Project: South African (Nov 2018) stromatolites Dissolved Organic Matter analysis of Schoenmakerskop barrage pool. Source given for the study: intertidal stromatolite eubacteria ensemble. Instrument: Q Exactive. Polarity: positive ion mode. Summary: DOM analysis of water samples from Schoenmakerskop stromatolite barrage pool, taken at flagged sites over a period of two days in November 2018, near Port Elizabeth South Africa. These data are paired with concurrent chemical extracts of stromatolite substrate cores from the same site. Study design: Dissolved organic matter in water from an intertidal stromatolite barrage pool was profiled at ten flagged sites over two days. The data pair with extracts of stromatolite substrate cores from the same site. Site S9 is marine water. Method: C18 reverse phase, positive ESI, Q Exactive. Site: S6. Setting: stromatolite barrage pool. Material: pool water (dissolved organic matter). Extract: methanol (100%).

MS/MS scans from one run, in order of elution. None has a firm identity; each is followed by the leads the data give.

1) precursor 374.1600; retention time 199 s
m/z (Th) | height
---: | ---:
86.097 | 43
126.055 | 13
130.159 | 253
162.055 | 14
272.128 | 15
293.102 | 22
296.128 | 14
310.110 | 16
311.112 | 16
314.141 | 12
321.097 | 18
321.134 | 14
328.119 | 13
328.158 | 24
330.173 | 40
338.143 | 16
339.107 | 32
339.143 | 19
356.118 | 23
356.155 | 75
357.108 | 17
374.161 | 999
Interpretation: Tentative composition C20H24NO6+. Another ion of the same compound would help confirm this.

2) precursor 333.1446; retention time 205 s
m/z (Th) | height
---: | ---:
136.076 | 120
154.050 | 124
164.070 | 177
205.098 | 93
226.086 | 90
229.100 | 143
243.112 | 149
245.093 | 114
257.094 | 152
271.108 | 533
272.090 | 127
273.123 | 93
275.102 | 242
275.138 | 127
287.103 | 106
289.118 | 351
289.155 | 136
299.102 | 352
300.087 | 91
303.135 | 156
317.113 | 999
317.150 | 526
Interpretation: Composition C17H21N2O5+; not identified further. A better scan would help confirm this.
Assigned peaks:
136.076 = C8H10NO+
154.050 = C7H8NO3+
164.070 = C9H10NO2+
226.086 = C14H12NO2+
243.112 = C14H15N2O2+ loss of C3H6O3
245.093 = C13H13N2O3+ loss of C4H8O2
271.108 = C15H15N2O3+ loss of C2H6O2
273.123 = C15H17N2O3+ loss of C2H4O2
275.102 = C14H15N2O4+ loss of C3H6O
275.138 = C15H19N2O3+ loss of C2H2O2
287.103 = C15H15N2O4+ loss of C2H6O
289.118 = C15H17N2O4+ loss of C2H4O
289.155 = C16H21N2O3+ loss of CO2
299.102 = C16H15N2O4+ loss of CH6O
303.135 = C16H19N2O4+ loss of CH2O
317.113 = C16H17N2O5+ loss of CH4

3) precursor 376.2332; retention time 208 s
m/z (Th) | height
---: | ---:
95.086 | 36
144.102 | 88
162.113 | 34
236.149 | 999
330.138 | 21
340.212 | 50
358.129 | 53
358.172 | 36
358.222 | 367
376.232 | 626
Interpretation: Tentatively the lipid LDGTS 8:1;O (C18H33NO7, [M+H]+).
Assigned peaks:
144.102 = C7H14NO2+
236.149 = C10H22NO5+
340.212 = C18H30NO5+ loss of 2 H2O
358.222 = C18H32NO6+ loss of H2O
376.232 = C18H34NO7+ (precursor)

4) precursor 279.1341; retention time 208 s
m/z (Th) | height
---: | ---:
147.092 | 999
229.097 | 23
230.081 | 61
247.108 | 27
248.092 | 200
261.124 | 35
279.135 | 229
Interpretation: Likely alpha-ribazole, Cc1cc2ncn(C3OC(CO)C(O)C3O)c2cc1C (C14H18N2O4, [M+H]+). Class: Nucleoside and nucleotide analogues.
Assigned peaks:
147.092 = C9H11N2+ (*n1cnc2cc(C)c(C)cc21)
230.081 = C13H12NO3+ loss of CH7NO
248.092 = C13H14NO4+ loss of CH5N
279.135 = C14H19N2O4+ (precursor)
Ranked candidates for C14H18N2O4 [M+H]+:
alpha-ribazole, Cc1cc2ncn(C3OC(CO)C(O)C3O)c2cc1C: 80%
none of these: 20%

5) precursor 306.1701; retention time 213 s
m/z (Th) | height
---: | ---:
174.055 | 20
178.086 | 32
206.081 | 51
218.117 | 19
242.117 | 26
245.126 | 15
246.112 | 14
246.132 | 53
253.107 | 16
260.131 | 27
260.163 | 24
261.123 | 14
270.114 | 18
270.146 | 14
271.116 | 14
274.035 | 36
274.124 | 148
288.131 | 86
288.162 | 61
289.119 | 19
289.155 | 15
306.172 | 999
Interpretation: Composition C17H24NO4+; not identified further. A better scan would help confirm this.

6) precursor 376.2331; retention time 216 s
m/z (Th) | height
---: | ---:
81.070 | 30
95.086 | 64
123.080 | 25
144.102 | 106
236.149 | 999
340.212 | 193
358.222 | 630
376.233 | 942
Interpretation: Tentatively the lipid LDGTS 8:1;O (C18H33NO7, [M+H]+).
Assigned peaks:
95.086 = C7H11+
144.102 = C7H14NO2+
236.149 = C10H22NO5+
340.212 = C18H30NO5+ loss of 2 H2O
358.222 = C18H32NO6+ loss of H2O
376.233 = C18H34NO7+ (precursor)

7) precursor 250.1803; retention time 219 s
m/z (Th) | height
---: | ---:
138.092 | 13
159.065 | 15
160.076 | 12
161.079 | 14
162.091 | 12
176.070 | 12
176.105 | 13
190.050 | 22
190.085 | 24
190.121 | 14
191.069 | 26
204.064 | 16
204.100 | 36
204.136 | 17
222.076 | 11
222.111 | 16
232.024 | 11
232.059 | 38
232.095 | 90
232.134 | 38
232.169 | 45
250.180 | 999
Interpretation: Tentative composition C15H24NO2+.

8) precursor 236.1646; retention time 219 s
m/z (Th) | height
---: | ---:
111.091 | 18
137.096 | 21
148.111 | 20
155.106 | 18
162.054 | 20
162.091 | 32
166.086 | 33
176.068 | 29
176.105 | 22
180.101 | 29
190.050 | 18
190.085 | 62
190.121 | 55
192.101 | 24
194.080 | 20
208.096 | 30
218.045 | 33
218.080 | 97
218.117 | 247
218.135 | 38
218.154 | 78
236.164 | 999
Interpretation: Tentative composition C14H22NO2+.

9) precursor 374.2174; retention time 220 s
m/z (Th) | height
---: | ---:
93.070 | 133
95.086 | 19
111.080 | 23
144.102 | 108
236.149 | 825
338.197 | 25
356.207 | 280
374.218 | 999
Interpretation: Tentative composition C18H32NO7+.
Assigned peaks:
93.070 = C7H9+
144.102 = C7H14NO2+
236.149 = C10H22NO5+
356.207 = C18H30NO6+ loss of H2O
374.218 = C18H32NO7+ (precursor)

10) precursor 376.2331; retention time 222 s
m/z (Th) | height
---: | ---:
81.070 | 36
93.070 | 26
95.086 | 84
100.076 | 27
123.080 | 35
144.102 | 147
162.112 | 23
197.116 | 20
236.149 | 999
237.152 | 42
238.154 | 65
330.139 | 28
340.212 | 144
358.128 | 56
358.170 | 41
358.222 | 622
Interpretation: Tentatively the lipid LDGTS 8:1;O (C18H33NO7, [M+H]+).
Assigned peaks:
95.086 = C7H11+
144.102 = C7H14NO2+
236.149 = C10H22NO5+
340.212 = C18H30NO5+ loss of 2 H2O
358.222 = C18H32NO6+ loss of H2O

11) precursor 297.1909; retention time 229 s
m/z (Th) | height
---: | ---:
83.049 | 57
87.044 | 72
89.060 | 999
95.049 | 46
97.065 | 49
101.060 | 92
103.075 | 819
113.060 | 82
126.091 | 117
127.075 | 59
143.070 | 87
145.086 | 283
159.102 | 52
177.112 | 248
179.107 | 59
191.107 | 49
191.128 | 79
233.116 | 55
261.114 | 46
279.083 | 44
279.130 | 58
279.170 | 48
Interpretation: By mass alone: 126.091 C7H12NO+, 103.075 C5H11O2+, 89.060 C4H9O2+, 87.044 C4H7O2+, 83.049 C5H7O+. Often a marker: 89.060 (polyethylene glycol unit); isomers are possible.

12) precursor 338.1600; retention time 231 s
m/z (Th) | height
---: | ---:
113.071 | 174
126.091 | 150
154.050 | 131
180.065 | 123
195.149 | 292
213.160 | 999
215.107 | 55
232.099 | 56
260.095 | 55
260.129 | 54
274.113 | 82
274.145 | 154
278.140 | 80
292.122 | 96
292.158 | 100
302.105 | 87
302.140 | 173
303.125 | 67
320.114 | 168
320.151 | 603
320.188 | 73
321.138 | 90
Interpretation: By mass alone: 154.050 C7H8NO3+, 126.091 C7H12NO+, 113.071 C5H9N2O+.

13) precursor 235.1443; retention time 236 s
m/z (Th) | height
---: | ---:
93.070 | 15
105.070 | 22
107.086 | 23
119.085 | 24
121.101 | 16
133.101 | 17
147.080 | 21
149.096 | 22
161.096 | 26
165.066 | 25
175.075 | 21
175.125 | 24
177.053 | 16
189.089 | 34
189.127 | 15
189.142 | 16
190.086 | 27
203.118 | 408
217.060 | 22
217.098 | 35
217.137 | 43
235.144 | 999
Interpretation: Likely formula C13H18N2O2 ([M+H]+, ion C13H19N2O2+).
Assigned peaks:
105.070 = C8H9+
107.086 = C8H11+
119.085 = C9H11+
147.080 = C10H11O+ loss of C3H8N2O
149.096 = C10H13O+ loss of C3H6N2O
161.096 = C11H13O+ loss of C2H6N2O
165.066 = C8H9N2O2+ loss of C5H10
175.075 = C11H11O2+ loss of C2H8N2
190.086 = C11H12NO2+ loss of C2H7N
203.118 = C12H15N2O+ loss of CH4O
235.144 = C13H19N2O2+ (precursor)

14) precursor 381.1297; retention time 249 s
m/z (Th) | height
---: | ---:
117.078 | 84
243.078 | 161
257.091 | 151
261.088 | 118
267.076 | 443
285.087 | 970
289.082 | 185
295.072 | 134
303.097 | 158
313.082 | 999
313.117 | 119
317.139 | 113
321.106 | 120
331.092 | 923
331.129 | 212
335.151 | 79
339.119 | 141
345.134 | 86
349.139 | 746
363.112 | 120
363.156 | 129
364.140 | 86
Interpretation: Likely formula C17H20N2O8 ([M+H]+, ion C17H21N2O8+).
Assigned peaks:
257.091 = C14H13N2O3+
267.076 = C15H11N2O3+
285.087 = C15H13N2O4+ loss of C2H8O4
289.082 = C14H13N2O5+ loss of C3H8O3
295.072 = C16H11N2O4+ loss of CH10O4
303.097 = C15H15N2O5+ loss of C2H6O3
313.082 = C16H13N2O5+ loss of CH8O3
331.092 = C16H15N2O6+ loss of CH6O2
339.119 = C15H19N2O7+ loss of C2H2O

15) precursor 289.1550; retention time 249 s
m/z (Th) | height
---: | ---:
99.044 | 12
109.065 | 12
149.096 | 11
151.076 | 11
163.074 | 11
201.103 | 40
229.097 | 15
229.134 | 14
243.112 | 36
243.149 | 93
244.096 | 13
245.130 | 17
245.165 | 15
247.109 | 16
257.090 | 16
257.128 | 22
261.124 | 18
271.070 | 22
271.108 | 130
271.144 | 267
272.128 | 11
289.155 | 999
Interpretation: Tentative composition C16H21N2O3+.
Assigned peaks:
99.044 = C5H7O2+
109.065 = C7H9O+
149.096 = C10H13O+
151.076 = C9H11O2+
201.103 = C12H13N2O+ loss of C4H8O2
229.097 = C13H13N2O2+ loss of C3H8O
229.134 = C14H17N2O+ loss of C2H4O2
243.112 = C14H15N2O2+ loss of C2H6O
243.149 = C15H19N2O+ loss of CH2O2
244.096 = C14H14NO3+ loss of C2H7N
245.165 = C15H21N2O+ loss of CO2
257.128 = C15H17N2O2+ loss of CH4O
261.124 = C14H17N2O3+ loss of C2H4
271.144 = C16H19N2O2+ loss of H2O
272.128 = C16H18NO3+ loss of NH3
289.155 = C16H21N2O3+ (precursor)

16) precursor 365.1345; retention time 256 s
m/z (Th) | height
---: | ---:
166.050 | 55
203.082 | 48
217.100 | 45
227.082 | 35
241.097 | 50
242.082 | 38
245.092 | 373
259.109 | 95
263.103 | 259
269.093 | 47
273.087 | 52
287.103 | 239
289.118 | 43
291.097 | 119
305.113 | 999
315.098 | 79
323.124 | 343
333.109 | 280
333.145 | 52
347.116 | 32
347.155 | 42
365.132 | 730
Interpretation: Likely formula C17H20N2O7 ([M+H]+, ion C17H21N2O7+).
Assigned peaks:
166.050 = C8H8NO3+
203.082 = C11H11N2O2+
241.097 = C14H13N2O2+
245.092 = C13H13N2O3+
259.109 = C14H15N2O3+
263.103 = C13H15N2O4+
269.093 = C15H13N2O3+ loss of C2H8O4
273.087 = C14H13N2O4+ loss of C3H8O3
287.103 = C15H15N2O4+ loss of C2H6O3
289.118 = C15H17N2O4+ loss of C2H4O3
291.097 = C14H15N2O5+ loss of C3H6O2
305.113 = C15H17N2O5+ loss of C2H4O2
315.098 = C16H15N2O5+ loss of CH6O2
323.124 = C15H19N2O6+ loss of C2H2O
333.109 = C16H17N2O6+ loss of CH4O
365.132 = C17H21N2O7+ (precursor)

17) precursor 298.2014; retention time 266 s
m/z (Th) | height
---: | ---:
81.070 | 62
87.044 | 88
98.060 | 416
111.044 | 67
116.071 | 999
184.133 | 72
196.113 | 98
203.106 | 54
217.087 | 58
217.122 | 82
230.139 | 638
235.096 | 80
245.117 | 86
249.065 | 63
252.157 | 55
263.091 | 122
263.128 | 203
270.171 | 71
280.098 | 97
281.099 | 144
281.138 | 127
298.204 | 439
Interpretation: Likely formula C16H27NO4 ([M+H]+, ion C16H28NO4+).
Assigned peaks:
81.070 = C6H9+
87.044 = C4H7O2+
98.060 = C5H8NO+
111.044 = C6H7O2+
116.071 = C5H10NO2+
184.133 = C10H18NO2+
196.113 = C14H14N+
203.106 = C13H15O2+ loss of C3H13NO2
217.122 = C14H17O2+ loss of C2H11NO2
230.139 = C11H20NO4+ loss of C5H8
298.204 = C16H28NO4+ (precursor)

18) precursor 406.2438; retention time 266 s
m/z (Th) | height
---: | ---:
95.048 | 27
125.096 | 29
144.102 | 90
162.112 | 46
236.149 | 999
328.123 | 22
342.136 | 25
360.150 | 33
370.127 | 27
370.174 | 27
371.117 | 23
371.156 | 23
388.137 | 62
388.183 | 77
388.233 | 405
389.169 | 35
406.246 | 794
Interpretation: Tentative formulas, best first: C19H36NO8+ (score 0.94, explains 48%). The first would be C19H35NO8 as [M+H]+. Under C19H36NO8+: fragments: 388.233 C19H34NO7+, 236.149 C10H22NO5+, 162.112 C7H16NO3+, 144.102 C7H14NO2+. Neutral losses: H2O to 388.233.

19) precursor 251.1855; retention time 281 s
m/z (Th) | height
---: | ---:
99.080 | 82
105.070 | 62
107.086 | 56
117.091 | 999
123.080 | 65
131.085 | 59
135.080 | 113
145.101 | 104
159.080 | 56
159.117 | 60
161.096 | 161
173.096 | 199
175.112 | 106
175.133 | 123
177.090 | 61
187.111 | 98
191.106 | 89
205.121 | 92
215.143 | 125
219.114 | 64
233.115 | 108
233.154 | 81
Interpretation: Tentative formulas, best first: C12H27O5+ (score 0.18, explains 40%). By mass alone: 117.091 C6H13O2+.

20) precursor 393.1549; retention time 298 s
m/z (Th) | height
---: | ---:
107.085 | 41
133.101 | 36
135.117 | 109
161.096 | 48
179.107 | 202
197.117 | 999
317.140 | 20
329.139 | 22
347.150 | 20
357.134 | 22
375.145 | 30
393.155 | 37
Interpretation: Likely formula C20H24O8 ([M+H]+, ion C20H25O8+).
Assigned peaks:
107.085 = C8H11+
135.117 = C10H15+
161.096 = C11H13O+
179.107 = C11H15O2+
197.117 = C11H17O3+
393.155 = C20H25O8+ (precursor)

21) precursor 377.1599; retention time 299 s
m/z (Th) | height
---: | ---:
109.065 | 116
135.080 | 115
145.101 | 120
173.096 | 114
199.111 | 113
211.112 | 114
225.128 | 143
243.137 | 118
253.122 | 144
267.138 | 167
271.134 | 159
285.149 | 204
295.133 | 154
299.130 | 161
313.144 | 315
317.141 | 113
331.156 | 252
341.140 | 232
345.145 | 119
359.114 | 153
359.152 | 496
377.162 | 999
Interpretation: Neutral losses: CH2O2 + H2O to 313.144. By mass alone: 145.101 C11H13+, 109.065 C7H9O+.

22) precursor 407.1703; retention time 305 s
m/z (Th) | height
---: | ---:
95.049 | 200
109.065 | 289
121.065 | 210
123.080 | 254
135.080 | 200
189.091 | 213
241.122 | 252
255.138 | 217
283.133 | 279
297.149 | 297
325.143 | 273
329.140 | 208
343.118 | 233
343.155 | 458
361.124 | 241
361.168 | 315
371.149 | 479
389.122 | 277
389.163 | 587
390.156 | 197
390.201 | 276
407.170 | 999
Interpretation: Likely formula C21H26O8 ([M+H]+, ion C21H27O8+).
Assigned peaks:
95.049 = C6H7O+
109.065 = C7H9O+
121.065 = C8H9O+
189.091 = C12H13O2+
241.122 = C16H17O2+
255.138 = C17H19O2+
283.133 = C18H19O3+
297.149 = C19H21O3+
325.143 = C20H21O4+ loss of CH6O4
343.118 = C19H19O6+ loss of C2H8O2
343.155 = C20H23O5+ loss of CH2O2 + H2O
371.149 = C21H23O6+ loss of 2 H2O
407.170 = C21H27O8+ (precursor)
